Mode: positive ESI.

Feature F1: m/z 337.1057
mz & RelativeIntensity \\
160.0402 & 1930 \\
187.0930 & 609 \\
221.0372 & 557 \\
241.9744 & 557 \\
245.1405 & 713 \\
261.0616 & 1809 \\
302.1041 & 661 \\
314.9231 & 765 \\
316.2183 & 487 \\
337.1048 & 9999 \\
The ion is C18H18NaO5+. Another ion of the same compound would help confirm this. It comes off at 5.6 min.

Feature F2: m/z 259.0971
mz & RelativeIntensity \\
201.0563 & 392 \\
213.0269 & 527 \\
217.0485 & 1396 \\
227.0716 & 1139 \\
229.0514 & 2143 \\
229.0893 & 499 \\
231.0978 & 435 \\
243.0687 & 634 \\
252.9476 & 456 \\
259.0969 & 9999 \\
C15H15O4+; most likely C15H14O4 as [M+H]+. No structure assigned. It comes off at 5.3 min.

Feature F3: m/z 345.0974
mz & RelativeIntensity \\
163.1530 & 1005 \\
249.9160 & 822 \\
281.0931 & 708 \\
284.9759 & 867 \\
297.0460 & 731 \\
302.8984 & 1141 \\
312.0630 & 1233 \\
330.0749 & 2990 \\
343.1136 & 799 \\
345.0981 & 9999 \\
Tentative composition C18H17O7+. It comes off at 5.0 min.

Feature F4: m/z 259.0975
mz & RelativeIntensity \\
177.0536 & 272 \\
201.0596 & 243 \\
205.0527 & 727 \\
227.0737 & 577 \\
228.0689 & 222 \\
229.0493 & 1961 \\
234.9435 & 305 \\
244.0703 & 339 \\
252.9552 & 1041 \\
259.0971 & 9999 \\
C15H15O4+; most likely C15H14O4 as [M+H]+. No structure assigned. It comes off at 5.0 min.

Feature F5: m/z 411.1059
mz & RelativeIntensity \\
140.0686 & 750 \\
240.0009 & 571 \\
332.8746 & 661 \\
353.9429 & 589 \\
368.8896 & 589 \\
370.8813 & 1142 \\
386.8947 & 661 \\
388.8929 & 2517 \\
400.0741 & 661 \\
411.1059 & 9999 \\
The ion is C20H20NaO8+. Another ion of the same compound would help confirm this. It comes off at 5.4 min.

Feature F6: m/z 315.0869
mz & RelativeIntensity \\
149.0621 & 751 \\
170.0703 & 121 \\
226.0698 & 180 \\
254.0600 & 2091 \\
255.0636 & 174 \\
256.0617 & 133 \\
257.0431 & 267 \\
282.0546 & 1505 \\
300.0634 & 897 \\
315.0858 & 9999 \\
C17H15O6+; most likely C17H14O6 as [M+H]+. No structure assigned. It comes off at 4.7 min.

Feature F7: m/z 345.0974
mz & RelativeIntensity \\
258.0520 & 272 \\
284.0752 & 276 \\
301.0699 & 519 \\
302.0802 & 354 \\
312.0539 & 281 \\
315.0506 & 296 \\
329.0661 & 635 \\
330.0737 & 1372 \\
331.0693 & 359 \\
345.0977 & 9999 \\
Tentative composition C18H17O7+. It comes off at 5.1 min.

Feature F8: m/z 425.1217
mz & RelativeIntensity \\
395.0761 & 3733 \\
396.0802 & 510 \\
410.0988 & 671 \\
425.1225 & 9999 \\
Likely Nobiletin, COc1ccc(-c2cc(=O)c3c(OC)c(OC)c(OC)c(OC)c3o2)cc1OC (C21H22O8, [M+Na]+). Likely class: Flavonoids. (p = 0.72). It comes off at 5.2 min.
Fragment ions: 425.1225: C21H22NaO8+ precursor | 395.0761: C19H16NaO8+ (loss of C2H6)
Chance of each structure for C21H22O8 [M+Na]+: Nobiletin, COc1ccc(-c2cc(=O)c3c(OC)c(OC)c(OC)c(OC)c3o2)cc1OC, p=72% | not listed, p=28%

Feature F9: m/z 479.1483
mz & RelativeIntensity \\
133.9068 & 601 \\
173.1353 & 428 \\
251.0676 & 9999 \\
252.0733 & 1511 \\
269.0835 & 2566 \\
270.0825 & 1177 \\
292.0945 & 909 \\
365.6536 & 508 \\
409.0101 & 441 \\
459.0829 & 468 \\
The ion is C28H24NaO6+. A better scan would help confirm this. (p = 0.97). It comes off at 5.4 min.
Fragment ions: 251.0676: C14H12NaO3+

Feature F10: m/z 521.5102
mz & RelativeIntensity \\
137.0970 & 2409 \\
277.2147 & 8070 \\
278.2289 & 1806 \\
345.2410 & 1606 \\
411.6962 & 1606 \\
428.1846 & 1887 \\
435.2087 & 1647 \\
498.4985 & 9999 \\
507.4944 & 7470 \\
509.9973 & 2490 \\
Low-mass fragments fit 137.0970 C9H13O+. No confident formula. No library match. It comes off at 4.7 min.

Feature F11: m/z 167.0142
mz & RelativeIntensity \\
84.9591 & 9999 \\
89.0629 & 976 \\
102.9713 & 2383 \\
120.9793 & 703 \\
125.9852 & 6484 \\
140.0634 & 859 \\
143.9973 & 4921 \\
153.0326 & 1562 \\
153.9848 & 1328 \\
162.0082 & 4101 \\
Reads as inorganic or metal-containing ion. (p = 0.80). It comes off at 4.7 min.

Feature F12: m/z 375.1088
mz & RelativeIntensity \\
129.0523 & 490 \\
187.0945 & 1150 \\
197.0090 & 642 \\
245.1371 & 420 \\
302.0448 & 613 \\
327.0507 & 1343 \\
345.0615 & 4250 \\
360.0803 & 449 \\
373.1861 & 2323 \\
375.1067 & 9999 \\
C19H19O8+; most likely C19H18O8 as [M+H]+. No structure assigned. A better scan would help confirm this. (p = 0.77). It comes off at 5.2 min.
Fragment ions: 375.1067: C19H19O8+ precursor | 345.0615: C17H13O8+ (loss of C2H6) | 327.0507: C17H11O7+ (loss of C2H8O) | 197.0090: C8H5O6+

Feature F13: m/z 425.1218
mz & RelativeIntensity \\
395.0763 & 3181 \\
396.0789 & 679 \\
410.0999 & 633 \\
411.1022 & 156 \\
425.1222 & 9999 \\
Likely Nobiletin, COc1ccc(-c2cc(=O)c3c(OC)c(OC)c(OC)c(OC)c3o2)cc1OC (C21H22O8, [M+Na]+). Likely class: Flavonoids. (p = 0.72). It comes off at 5.2 min.
Fragment ions: 425.1222: C21H22NaO8+ precursor | 395.0763: C19H16NaO8+ (loss of C2H6)
Chance of each structure for C21H22O8 [M+Na]+: Nobiletin, COc1ccc(-c2cc(=O)c3c(OC)c(OC)c(OC)c(OC)c3o2)cc1OC, p=72% | not listed, p=28%

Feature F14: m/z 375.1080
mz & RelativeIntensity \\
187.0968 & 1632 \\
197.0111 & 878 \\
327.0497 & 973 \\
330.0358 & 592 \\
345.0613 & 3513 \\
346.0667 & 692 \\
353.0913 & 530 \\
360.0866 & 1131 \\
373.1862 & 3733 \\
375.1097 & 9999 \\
The ion is C19H19O8+. It comes off at 5.2 min.

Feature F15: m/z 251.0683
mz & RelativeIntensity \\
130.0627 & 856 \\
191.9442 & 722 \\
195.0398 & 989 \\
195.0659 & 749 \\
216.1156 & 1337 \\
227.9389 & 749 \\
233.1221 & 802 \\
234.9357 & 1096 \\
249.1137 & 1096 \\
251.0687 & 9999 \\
The ion is C14H12NaO3+. Another ion of the same compound would help confirm this. It comes off at 5.5 min.

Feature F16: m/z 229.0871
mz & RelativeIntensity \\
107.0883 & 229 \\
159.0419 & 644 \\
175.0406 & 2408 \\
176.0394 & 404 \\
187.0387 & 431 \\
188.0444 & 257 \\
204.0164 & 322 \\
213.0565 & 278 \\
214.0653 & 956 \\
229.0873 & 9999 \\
Tentative composition C14H13O3+. It comes off at 4.9 min.

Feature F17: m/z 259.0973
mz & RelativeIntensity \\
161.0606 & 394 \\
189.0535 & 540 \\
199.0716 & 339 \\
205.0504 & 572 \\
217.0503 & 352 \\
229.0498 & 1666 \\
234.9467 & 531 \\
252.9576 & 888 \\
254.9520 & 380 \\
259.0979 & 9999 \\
Tentative composition C15H15O4+. It comes off at 5.1 min.

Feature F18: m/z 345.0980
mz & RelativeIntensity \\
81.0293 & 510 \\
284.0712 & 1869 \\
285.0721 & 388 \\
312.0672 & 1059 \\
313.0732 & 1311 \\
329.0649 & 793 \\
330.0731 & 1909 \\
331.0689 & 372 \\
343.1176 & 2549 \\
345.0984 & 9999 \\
C18H17O7+; most likely C18H16O7 as [M+H]+. No structure assigned. It comes off at 4.9 min.

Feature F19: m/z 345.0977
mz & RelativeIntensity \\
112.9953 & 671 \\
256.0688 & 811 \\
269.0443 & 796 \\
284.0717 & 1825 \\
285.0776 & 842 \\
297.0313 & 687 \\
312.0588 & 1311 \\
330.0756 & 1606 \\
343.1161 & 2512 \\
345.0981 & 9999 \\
Tentative composition C18H17O7+. It comes off at 5.0 min.

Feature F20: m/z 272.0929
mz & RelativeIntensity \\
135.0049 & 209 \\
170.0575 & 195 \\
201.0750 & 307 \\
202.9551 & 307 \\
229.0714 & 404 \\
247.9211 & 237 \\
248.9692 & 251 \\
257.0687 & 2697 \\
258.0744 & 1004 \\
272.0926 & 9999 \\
The ion is C15H14NO4+. A better scan would help confirm this. (p = 0.97). It comes off at 5.0 min.

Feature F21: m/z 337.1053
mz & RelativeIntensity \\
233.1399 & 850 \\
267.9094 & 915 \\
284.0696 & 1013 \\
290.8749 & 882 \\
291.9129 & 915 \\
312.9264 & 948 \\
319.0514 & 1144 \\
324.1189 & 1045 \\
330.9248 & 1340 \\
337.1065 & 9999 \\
Tentative composition C18H18NaO5+. Another ion of the same compound would help confirm this. It comes off at 5.0 min.

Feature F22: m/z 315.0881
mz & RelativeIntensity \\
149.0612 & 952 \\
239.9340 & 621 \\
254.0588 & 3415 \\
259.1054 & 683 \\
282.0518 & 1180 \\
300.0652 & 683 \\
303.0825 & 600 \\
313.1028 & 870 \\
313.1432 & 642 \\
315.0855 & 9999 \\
C17H15O6+; most likely C17H14O6 as [M+H]+. No structure assigned. It comes off at 4.8 min.

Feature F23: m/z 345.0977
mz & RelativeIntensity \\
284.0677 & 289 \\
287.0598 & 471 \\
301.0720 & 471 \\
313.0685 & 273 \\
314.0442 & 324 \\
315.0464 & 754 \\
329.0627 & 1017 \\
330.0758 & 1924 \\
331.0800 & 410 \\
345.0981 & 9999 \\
C18H17O7+; most likely C18H16O7 as [M+H]+. No structure assigned. Likely class: Flavonoids. (p = 0.90). It comes off at 5.1 min.
Fragment ions: 345.0981: C18H17O7+ precursor | 329.0627: C17H13O7+ (loss of CH4) | 313.0685: C17H13O6+ (loss of CH4O) | 301.0720: C16H13O6+ (loss of C2H4O)
Chance of each structure for C18H16O7 [M+H]+: Cirsilineol, COc1cc(-c2cc(=O)c3c(O)c(OC)c(OC)cc3o2)ccc1O, p=7% | Eupatorin, COc1ccc(-c2cc(=O)c3c(O)c(OC)c(OC)cc3o2)cc1O, p=3% | not listed, p=90%

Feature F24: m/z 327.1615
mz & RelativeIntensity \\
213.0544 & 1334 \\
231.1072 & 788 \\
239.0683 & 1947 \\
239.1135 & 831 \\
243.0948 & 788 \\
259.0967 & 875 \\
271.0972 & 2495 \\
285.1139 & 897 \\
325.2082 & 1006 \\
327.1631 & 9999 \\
Mass differences fit C3H6 to 285.1139, C4H8 to 271.0972, C5H8 to 259.0967. Formula candidates: C20H23O4+ (score 0.09, explains 42%). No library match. It comes off at 5.2 min.

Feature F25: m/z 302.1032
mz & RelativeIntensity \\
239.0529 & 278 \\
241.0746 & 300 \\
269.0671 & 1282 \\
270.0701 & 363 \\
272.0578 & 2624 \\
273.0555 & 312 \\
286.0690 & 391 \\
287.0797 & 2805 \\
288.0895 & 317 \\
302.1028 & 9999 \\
The ion is C16H16NO5+. A better scan would help confirm this. (p = 0.96). It comes off at 4.9 min.
Fragment ions: 302.1028: C16H16NO5+ precursor | 286.0690: C15H12NO5+ (loss of CH4)
Chance of each structure for C16H15NO5 [M+H]+: Citrusinine I, COc1cc(O)c2c(=O)c3cccc(O)c3n(C)c2c1OC, p=9% | 1,5-dihydroxy-2,3-dimethoxy-10-methyl-9-acridone, COc1cc2c(c(O)c1OC)c(=O)c1cccc(O)c1n2C, p=5% | Citpressine I, COc1cc(O)c2c(=O)c3ccc(O)c(OC)c3n(C)c2c1, p=4% | not listed, p=82%

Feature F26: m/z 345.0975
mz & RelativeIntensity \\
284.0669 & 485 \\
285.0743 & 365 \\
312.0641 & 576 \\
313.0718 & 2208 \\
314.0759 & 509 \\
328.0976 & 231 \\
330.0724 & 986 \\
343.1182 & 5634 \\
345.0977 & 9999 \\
The ion is C18H17O7+. It comes off at 4.9 min.

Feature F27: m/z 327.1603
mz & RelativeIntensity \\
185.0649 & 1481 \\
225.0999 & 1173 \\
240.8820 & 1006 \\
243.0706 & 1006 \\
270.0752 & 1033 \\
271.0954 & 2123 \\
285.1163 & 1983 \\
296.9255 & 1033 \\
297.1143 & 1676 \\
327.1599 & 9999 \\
The ion is C20H23O4+. A better scan would help confirm this. It comes off at 4.6 min.

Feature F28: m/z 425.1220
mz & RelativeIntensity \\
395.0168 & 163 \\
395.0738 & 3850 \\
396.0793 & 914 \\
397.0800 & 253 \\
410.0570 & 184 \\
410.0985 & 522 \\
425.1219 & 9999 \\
C21H22NaO8+; most likely C21H22O8 as [M+Na]+. No structure assigned. A better scan would help confirm this. (p = 0.82). It comes off at 5.3 min.
Fragment ions: 425.1219: C21H22NaO8+ precursor | 395.0738: C19H16NaO8+ (loss of C2H6)

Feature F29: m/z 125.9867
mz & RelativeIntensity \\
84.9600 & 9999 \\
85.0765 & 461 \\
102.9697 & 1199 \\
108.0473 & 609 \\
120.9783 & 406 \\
Probably not a sample metabolite as such: calcium adduct ion, CaC3H4NO2+. (p = 0.65). It comes off at 5.6 min.

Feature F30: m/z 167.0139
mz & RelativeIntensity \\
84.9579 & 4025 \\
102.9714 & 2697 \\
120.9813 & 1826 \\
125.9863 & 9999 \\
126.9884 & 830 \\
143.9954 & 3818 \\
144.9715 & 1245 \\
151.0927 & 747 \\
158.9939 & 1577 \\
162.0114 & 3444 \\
Reads as inorganic or metal-containing ion. (p = 0.80). It comes off at 4.7 min.

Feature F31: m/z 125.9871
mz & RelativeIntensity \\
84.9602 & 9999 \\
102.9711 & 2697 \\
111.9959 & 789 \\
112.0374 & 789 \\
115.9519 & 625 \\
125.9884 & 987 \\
Probably not a sample metabolite as such: calcium adduct ion, CaC3H4NO2+. (p = 0.85). It comes off at 5.4 min.

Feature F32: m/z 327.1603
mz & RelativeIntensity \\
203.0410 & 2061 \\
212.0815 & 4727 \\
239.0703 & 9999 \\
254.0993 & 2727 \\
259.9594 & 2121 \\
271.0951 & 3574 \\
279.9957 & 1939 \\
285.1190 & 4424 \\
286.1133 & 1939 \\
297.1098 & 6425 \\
Formula candidates: C20H23O4+ (score 0.60, explains 51%). Assuming C20H23O4+: fragments: 297.1098 C18H17O4+, 271.0951 C16H15O4+, 239.0703 C15H11O3+. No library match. It comes off at 5.2 min.

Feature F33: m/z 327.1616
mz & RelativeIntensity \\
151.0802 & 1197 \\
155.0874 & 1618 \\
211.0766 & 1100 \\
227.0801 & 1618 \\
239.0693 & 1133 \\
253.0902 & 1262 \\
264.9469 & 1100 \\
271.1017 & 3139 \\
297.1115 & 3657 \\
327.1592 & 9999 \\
Tentative composition C20H23O4+. A better scan would help confirm this. It comes off at 5.1 min.

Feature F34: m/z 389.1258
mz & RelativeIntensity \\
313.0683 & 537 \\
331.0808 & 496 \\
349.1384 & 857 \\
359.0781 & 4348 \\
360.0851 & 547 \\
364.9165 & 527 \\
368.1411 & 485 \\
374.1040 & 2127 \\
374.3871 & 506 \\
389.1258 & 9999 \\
Tentatively 3'-Demethylnobiletin, COc1ccc(-c2cc(=O)c3c(OC)c(OC)c(OC)c(OC)c3o2)cc1O or a related isomer (C20H20O8, [M+H]+). A better scan would help confirm this. (p = 0.54). It comes off at 4.6 min.
Fragment ions: 389.1258: C20H21O8+ precursor | 359.0781: C18H15O8+ (loss of C2H6) | 331.0808: C17H15O7+ (loss of C3H6O) | 313.0683: C17H13O6+ (loss of C3H8O2)
Chance of each structure for C20H20O8 [M+H]+: 4'-hydroxy-3',5,6,7,8-pentamethoxyflavone, COc1cc(-c2cc(=O)c3c(OC)c(OC)c(OC)c(OC)c3o2)ccc1O, p=15% | 3'-Demethylnobiletin, COc1ccc(-c2cc(=O)c3c(OC)c(OC)c(OC)c(OC)c3o2)cc1O, p=9% | not listed, p=76%

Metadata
Source: Citrus sinensis
Mass spectrometer: maXis 4G
Preparation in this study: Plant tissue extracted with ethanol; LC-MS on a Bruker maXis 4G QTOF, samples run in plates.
This injection: genotype: rootstock: Swingle; material: Leaf; hlb disease rating: 3; strain: Hamlin
Data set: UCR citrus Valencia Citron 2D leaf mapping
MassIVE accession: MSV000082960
